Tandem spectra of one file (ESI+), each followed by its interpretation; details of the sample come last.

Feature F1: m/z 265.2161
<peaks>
265.2156 100% "C17H29O2+ (precursor)"
229.1595 31%
121.1015 26% "C9H13+"
95.0859 25% "C7H11+"
145.1013 24%
81.0704 22% "C6H9+"
107.0859 20% "C8H11+"
229.1236 19%
93.0705 17% "C7H9+"
237.1285 16%
119.0859 15% "C9H11+"
105.0704 15% "C8H9+"
133.1017 15%
97.0653 14% "C6H9O+"
159.1175 14%
109.0654 14% "C7H9O+"
109.1018 13% "C8H13+"
147.1171 13% "C11H15+"
135.1171 13% "C10H15+"
173.1329 12%
131.0860 12% "C10H11+"
149.0964 11% "C10H13O+"
173.0964 11%
123.0808 11% "C8H11O+"
205.1228 11%
123.1173 10% "C9H15+"
187.1120 10%
191.1075 10%
91.0550 10% "C7H7+"
222.1041 10%
201.1284 10%
83.0499 9% "C5H7O+"
135.0806 9% "C9H11O+"
247.1704 9%
247.1112 9%
247.1324 9%
</peaks>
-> Ion formula C17H29O2+; adduct and structure open. Confidence 1.00. Elutes at 609 s.
Ranked candidates for C17H28O2 [M+H]+: 0.16 3,7,11-Trimethyl-2,6,10-dodecatrienyl acetate, CC(=O)OCC=C(C)CCC=C(C)CCC=C(C)C | 0.84 something else

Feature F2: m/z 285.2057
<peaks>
271.1904 100% "C15H27O4+ (CH2 lost)"
189.1637 45% "C14H21+ (C2H8O4 lost)"
235.1691 43% "C15H23O2+ (CH6O2 lost)"
133.1013 43%
81.0705 39% "C6H9+"
119.0857 34% "C9H11+"
95.0860 33% "C7H11+"
121.1015 32% "C9H13+"
93.0703 29% "C7H9+"
109.1016 27% "C8H13+"
147.1168 26% "C11H15+"
207.1746 26% "C14H23O+ (C2H6O3 lost)"
107.0860 26% "C8H11+"
225.1272 25%
105.0704 19% "C8H9+"
157.1013 19%
267.1744 19%
239.1435 17%
267.1383 17%
123.1172 17% "C9H15+"
83.0862 16% "C6H11+"
211.1134 16%
151.1122 15% "C10H15O+"
161.1323 15%
225.1637 15%
171.1170 15% "C13H15+"
131.0855 15% "C10H11+"
97.1015 15% "C7H13+"
145.1015 15%
197.1328 15% "C15H17+ (CH12O4 lost)"
253.1803 14% "C15H25O3+ (CH4O lost)"
183.1172 14% "C14H15+"
91.0548 14% "C7H7+"
239.1801 14%
199.1475 14%
137.0962 14% "C9H13O+"
</peaks>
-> Likely formula C16H28O4 ([M+H]+, ion C16H29O4+). Confidence 0.71. Elutes at 614 s.

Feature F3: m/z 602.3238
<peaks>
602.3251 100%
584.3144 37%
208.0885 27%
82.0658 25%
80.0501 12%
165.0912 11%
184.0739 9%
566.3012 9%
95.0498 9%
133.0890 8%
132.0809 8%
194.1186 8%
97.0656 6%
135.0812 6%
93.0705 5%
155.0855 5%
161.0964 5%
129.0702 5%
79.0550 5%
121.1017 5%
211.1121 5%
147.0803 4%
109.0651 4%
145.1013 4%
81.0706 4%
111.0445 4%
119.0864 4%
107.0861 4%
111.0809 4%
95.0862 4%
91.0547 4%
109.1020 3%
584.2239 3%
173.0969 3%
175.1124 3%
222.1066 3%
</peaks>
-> Neutral losses: H2O to 584.3144. Fragments with one fitting formula: 155.0855 C12H11+, 135.0812 C9H11O+, 132.0809 C9H10N+, 129.0702 C10H9+, 121.1017 C9H13+, 119.0864 C9H11+, 111.0809 C7H11O+, 111.0445 C6H7O2+, 109.1020 C8H13+, 109.0651 C7H9O+, 107.0861 C8H11+, 97.0656 C6H9O+, 95.0862 C7H11+, 95.0498 C6H7O+, 93.0705 C7H9+, 91.0547 C7H7+, 82.0658 C5H8N+, 81.0706 C6H9+, 80.0501 C5H6N+, 79.0550 C6H7+. Tentative formulas, best first: C35H44N3O6+ (score 0.13, explains 100%). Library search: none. Elutes at 611 s.

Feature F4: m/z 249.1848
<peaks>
249.1852 100% "C16H25O2+ (precursor)"
193.1226 39% "C12H17O2+ (C4H8 lost)"
147.1170 20% "C11H15+"
203.1792 16% "C15H23+ (CH2O2 lost)"
119.0857 16% "C9H11+"
121.1015 13% "C9H13+"
231.1741 11% "C16H23O+ (H2O lost)"
107.0860 11% "C8H11+"
133.1014 11%
93.0704 10% "C7H9+"
95.0862 10% "C7H11+"
105.0701 9% "C8H9+"
109.1015 8% "C8H13+"
221.1901 8% "C15H25O+ (CO lost)"
81.0706 8% "C6H9+"
231.1390 7%
189.1640 7% "C14H21+ (C2H4O2 lost)"
137.0600 7% "C8H9O2+"
143.0857 7%
161.0963 6% "C11H13O+ (C5H12O lost)"
157.1015 6%
145.1013 6%
151.1119 6% "C10H15O+ (C6H10O lost)"
189.1264 6%
123.0807 6% "C8H11O+"
137.0961 6% "C9H13O+"
109.0651 6% "C7H9O+"
135.1166 5% "C10H15+"
147.0803 5% "C10H11O+"
123.1170 5% "C9H15+"
159.1167 5% "C12H15+ (C4H10O2 lost)"
91.0549 5% "C7H7+"
131.0858 5% "C10H11+"
175.1479 5% "C13H19+ (C3H6O2 lost)"
133.0651 5% "C9H9O+"
203.1430 5% "C14H19O+ (C2H6O lost)"
</peaks>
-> Likely formula C16H24O2 ([M+H]+, ion C16H25O2+). Confidence 0.71. Elutes at 620 s.

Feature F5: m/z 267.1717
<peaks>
98.9847 100% "H4O4P+"
119.0857 37% "C9H11+"
267.1741 35% "C12H28O4P+ (precursor)"
133.1012 32%
95.0859 29% "C7H11+"
221.1324 28%
109.1015 26% "C8H13+"
81.0705 24% "C6H9+"
147.1168 22% "C11H15+"
105.0702 21% "C8H9+"
203.1796 21%
189.0911 21%
232.1094 20%
107.0858 19% "C8H11+"
161.0967 19%
91.0546 19% "C7H7+"
231.1009 19%
171.1169 17%
93.0701 16% "C7H9+"
231.1746 16%
252.1152 16%
235.1690 15%
135.1172 15% "C10H15+"
189.1640 15%
185.1330 15%
121.1013 15% "C9H13+"
207.1166 14%
165.0907 14%
123.0805 13% "C8H11O+"
145.1010 13%
249.1263 12%
159.1162 12%
249.1856 12%
231.1384 12%
123.1170 12% "C9H15+"
175.1114 11%
</peaks>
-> [M+H]+ of C12H27O4P; best candidate, uncertain: Tributyl phosphate, CCCCOP(=O)(OCCCC)OCCCC. A better scan would help confirm this. Confidence 0.61. Elutes at 611 s.
Ranked candidates for C12H27O4P [M+H]+: 0.61 Tributyl phosphate, CCCCOP(=O)(OCCCC)OCCCC | 0.03 Triisobutyl phosphate, CC(C)COP(=O)(OCC(C)C)OCC(C)C | 0.36 something else

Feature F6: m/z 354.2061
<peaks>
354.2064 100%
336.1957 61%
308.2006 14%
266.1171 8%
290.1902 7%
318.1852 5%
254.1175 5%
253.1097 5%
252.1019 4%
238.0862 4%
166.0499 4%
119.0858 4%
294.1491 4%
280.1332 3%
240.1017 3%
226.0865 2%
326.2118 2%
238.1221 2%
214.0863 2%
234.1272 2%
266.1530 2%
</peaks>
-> Ion formula C22H28NO3+; adduct and structure open. Elutes at 610 s.

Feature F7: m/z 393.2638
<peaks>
137.0961 100% "C9H13O+"
109.1017 56% "C8H13+"
107.0860 38% "C8H11+"
145.1013 33%
95.0862 31% "C7H11+"
95.0497 29% "C6H7O+"
153.0914 28% "C9H13O2+"
133.1013 27%
109.0655 25% "C7H9O+"
135.0807 25% "C9H11O+"
81.0705 25% "C6H9+"
171.1171 25% "C13H15+"
149.0963 25% "C10H13O+"
105.0705 24% "C8H9+"
175.1125 24% "C12H15O+"
121.1014 23% "C9H13+"
131.0859 23% "C10H11+"
183.1384 23% "C11H19O2+"
157.1013 22%
195.1172 21% "C15H15+"
119.0860 21% "C9H11+"
79.0550 20% "C6H7+"
234.1861 20%
159.1173 20% "C12H15+"
161.0961 20% "C11H13O+"
143.0856 20% "C11H11+"
123.0807 20% "C8H11O+"
133.0649 19% "C9H9O+"
173.1332 19% "C13H17+"
213.1279 19% "C15H17O+"
147.0808 18% "C10H11O+"
183.1170 18% "C14H15+"
173.0969 18% "C12H13O+"
159.0806 18% "C11H11O+"
149.0236 18% "C8H5O3+"
187.1125 17% "C13H15O+"
</peaks>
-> Likely formula C23H36O5 ([M+H]+, ion C23H37O5+). A better scan would help confirm this. Confidence 0.82. Elutes at 609 s.

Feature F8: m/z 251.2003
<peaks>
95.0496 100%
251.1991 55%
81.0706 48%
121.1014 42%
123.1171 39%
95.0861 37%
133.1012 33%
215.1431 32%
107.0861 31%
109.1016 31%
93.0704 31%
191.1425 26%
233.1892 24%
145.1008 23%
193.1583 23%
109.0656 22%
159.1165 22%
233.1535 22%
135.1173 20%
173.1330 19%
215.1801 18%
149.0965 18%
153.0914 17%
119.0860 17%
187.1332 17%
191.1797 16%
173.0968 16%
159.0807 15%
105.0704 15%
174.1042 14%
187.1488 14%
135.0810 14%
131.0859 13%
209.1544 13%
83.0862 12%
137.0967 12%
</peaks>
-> Neutral losses: 2 H2O to 215.1801, C3H6 to 209.1544, C2H4O2 to 191.1797. Tentative formulas, best first: C16H27O2+ (score 0.90, explains 69%). Under C16H27O2+: fragment formulas: 215.1801 C16H23+, 209.1544 C13H21O2+, 191.1797 C14H23+, 187.1488 C14H19+, 173.1330 C13H17+, 153.0914 C9H13O2+, 149.0965 C10H13O+, 137.0967 C9H13O+, 135.1173 C10H15+, 135.0810 C9H11O+, 131.0859 C10H11+, 123.1171 C9H15+, 121.1014 C9H13+, 119.0860 C9H11+, 109.1016 C8H13+, 109.0656 C7H9O+, 107.0861 C8H11+, 105.0704 C8H9+, 95.0861 C7H11+, 95.0496 C6H7O+, 93.0704 C7H9+, 83.0862 C6H11+, 81.0706 C6H9+. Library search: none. Elutes at 614 s.

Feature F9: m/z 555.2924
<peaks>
155.0105 100% "C3H8O5P+"
313.2733 83%
81.0705 54% "C6H9+"
98.9848 41% "H4O4P+"
95.0859 39% "C7H11+"
109.1015 26% "C8H13+"
280.2834 19%
279.2800 17%
276.2683 16%
105.0701 15% "C8H9+"
277.2712 15%
119.0856 14% "C9H11+"
83.0862 14% "C6H11+"
95.0497 14% "C6H7O+"
123.1169 13% "C9H15+"
107.0860 13% "C8H11+"
149.0965 12% "C10H13O+"
137.0964 12% "C9H13O+"
123.0804 11% "C8H11O+"
121.1016 11% "C9H13+"
157.1013 11%
131.0854 11% "C10H11+"
109.0655 10% "C7H9O+"
171.1172 10% "C13H15+"
145.1012 10%
93.0702 10% "C7H9+"
211.1127 9% "C15H15O+"
135.0808 9% "C9H11O+"
97.1018 9% "C7H13+"
239.2371 9% "C16H31O+"
133.1014 9%
317.0612 8%
85.1018 8% "C6H13+"
311.1257 8% "C12H24O7P+"
169.1006 8%
173.0965 8% "C12H13O+"
</peaks>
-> Probably LPI 16:0, C25H49O12P, as [M+H-H2O]+. A better scan would help confirm this. Confidence 0.77. Elutes at 614 s.

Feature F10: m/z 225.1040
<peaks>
143.0260 100% "C7H8ClO+ (C6H10 lost)"
109.1016 96% "C8H13+"
189.1276 41% "C13H17O+ (HCl lost)"
169.0415 41% "C9H10ClO+ (C4H8 lost)"
171.1167 33% "C13H15+ (H3ClO lost)"
147.1170 27% "C11H15+ (C2H3ClO lost)"
225.1052 25% "C13H18ClO+ (precursor)"
183.1167 22%
95.0861 16% "C7H11+"
105.0701 16% "C8H9+"
147.0809 16% "C10H11O+ (C3H7Cl lost)"
207.0945 15% "C13H16Cl+ (H2O lost)"
119.0860 15% "C9H11+"
81.0704 14% "C6H9+"
156.0939 12%
165.0466 11% "C10H10Cl+ (C3H8O lost)"
197.1331 11%
141.0466 10% "C8H10Cl+ (C5H8O lost)"
210.1037 9%
107.0860 9% "C8H11+"
207.1170 8%
169.1013 8%
129.0103 8% "C6H6ClO+ (C7H12 lost)"
85.0289 8%
172.1246 8%
93.0704 8% "C7H9+"
145.1015 7%
79.0548 7% "C6H7+"
83.0862 7% "C6H11+"
179.1071 7%
161.1320 7%
149.0957 6% "C10H13O+ (C3H5Cl lost)"
109.0652 6% "C7H9O+"
123.1171 6% "C9H15+"
129.0464 6% "C7H10Cl+ (C6H8O lost)"
133.1013 6%
</peaks>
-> Likely formula C13H17ClO ([M+H]+, ion C13H18ClO+). Confidence 0.78. Elutes at 606 s.

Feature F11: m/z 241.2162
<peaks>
241.2161 100% "C15H29O2+ (precursor)"
81.0705 30% "C6H9+"
95.0860 24% "C7H11+"
109.1016 20% "C8H13+"
123.1171 15% "C9H15+"
149.1325 14%
135.1169 13%
121.1014 11% "C9H13+"
83.0862 10% "C6H11+"
107.0860 10% "C8H11+"
205.1951 9% "C15H25+ (2 H2O lost)"
93.0704 9% "C7H9+"
97.1017 6% "C7H13+"
85.0655 6% "C5H9O+"
200.2013 5%
163.1482 4% "C12H19+ (C3H10O2 lost)"
137.1325 4% "C10H17+"
79.0549 4% "C6H7+"
113.0964 3% "C7H13O+"
226.1354 3%
223.1486 2%
99.0811 2% "C6H11O+"
111.1173 2% "C8H15+"
199.1120 2%
127.1117 2% "C8H15O+"
199.1474 2%
185.0961 2%
157.1010 2%
141.1276 2% "C9H17O+"
171.1166 2%
223.1121 2%
183.1174 2%
195.1172 1%
133.1014 1%
197.1324 1%
211.1120 1%
</peaks>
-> Likely formula C15H28O2 ([M+H]+, ion C15H29O2+). Confidence 0.88. Elutes at 620 s.

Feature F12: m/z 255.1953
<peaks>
237.1281 100%
209.1328 91%
81.0705 47% "C6H9+"
197.1327 46%
240.1143 41%
121.1015 37% "C9H13+"
237.1636 35%
133.1011 35%
135.1168 35% "C10H15+"
107.0860 34% "C8H11+"
93.0705 31% "C7H9+"
95.0860 31% "C7H11+"
199.1116 31%
97.0655 30% "C6H9O+"
219.2100 30%
83.0860 29% "C6H11+"
97.1016 28% "C7H13+"
171.1165 26% "C13H15+ (C2H12O3 lost)"
149.1323 26% "C11H17+"
213.1275 26%
169.1012 25%
195.1167 25%
109.1015 24% "C8H13+"
194.1092 23%
185.0965 23%
185.1326 22% "C14H17+ (CH10O3 lost)"
135.0808 22% "C9H11O+"
123.1170 21% "C9H15+"
79.0549 21% "C6H7+"
157.1015 20%
219.1381 19%
181.1013 19%
237.1855 18% "C15H25O2+ (H2O lost)"
237.2217 18%
159.1171 18% "C12H15+ (C3H12O3 lost)"
219.1750 17% "C15H23O+ (2 H2O lost)"
</peaks>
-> Ion formula C15H27O3+; adduct and structure open. Confidence 0.97. Elutes at 612 s.

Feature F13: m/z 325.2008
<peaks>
209.1173 100% "C12H17O3+"
237.1121 96% "C13H17O4+ (C5H12O lost)"
269.1381 21%
251.1446 11%
153.0549 8% "C8H9O3+"
293.1779 7%
191.1067 7% "C12H15O2+"
111.0445 6% "C6H7O2+"
181.0496 5% "C9H9O4+"
95.0860 4% "C7H11+"
115.0393 3%
81.0705 3%
181.1224 3%
</peaks>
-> Likely formula C18H28O5 ([M+H]+, ion C18H29O5+). Confidence 0.82. Elutes at 605 s.

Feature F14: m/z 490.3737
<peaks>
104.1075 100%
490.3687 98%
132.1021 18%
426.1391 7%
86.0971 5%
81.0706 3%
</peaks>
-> Fragments with one fitting formula: 132.1021 C6H14NO2+, 104.1075 C5H14NO+, 86.0971 C5H12N+. Commonly read as 104.1075 (choline), though other structures fit. Tentative formulas, best first: C26H52NO7+ (score 0.78, explains 73%). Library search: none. Elutes at 619 s.

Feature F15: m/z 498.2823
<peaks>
313.2737 100% "C19H37O3+"
88.0399 45% "C3H6NO2+"
155.0104 33% "C3H8O5P+"
106.0503 20% "C3H8NO3+"
393.2395 14%
95.0860 11% "C7H11+"
98.9846 9% "H4O4P+"
326.2690 8% "C19H36NO3+"
109.1015 7% "C8H13+"
81.0705 6% "C6H9+"
85.1019 5% "C6H13+"
173.0211 5% "C3H10O6P+"
239.2373 5% "C16H31O+"
83.0863 4% "C6H11+"
123.1171 4% "C9H15+"
184.0737 4%
97.1017 4%
437.2043 4%
</peaks>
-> A weak lead: LPS 16:0, C22H44NO9P, [M+H]+. Confidence 0.54. Elutes at 611 s.

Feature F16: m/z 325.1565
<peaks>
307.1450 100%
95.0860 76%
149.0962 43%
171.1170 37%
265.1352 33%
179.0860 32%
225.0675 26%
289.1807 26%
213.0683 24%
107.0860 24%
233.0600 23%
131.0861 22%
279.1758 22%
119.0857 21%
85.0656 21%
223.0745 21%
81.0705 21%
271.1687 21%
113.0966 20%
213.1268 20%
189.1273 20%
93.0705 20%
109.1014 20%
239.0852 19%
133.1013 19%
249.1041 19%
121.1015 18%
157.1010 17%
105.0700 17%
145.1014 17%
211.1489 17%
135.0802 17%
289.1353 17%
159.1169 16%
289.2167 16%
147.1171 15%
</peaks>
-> Likely calcium adduct ion: CaC15H27NO4+. Confidence 0.53. Elutes at 616 s.

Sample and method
Source given for the study: environmental samples
MS platform: Q Exactive
Preparation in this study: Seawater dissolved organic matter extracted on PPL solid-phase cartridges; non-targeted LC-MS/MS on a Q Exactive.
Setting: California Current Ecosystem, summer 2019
Extract: PPL solid-phase extraction
Material: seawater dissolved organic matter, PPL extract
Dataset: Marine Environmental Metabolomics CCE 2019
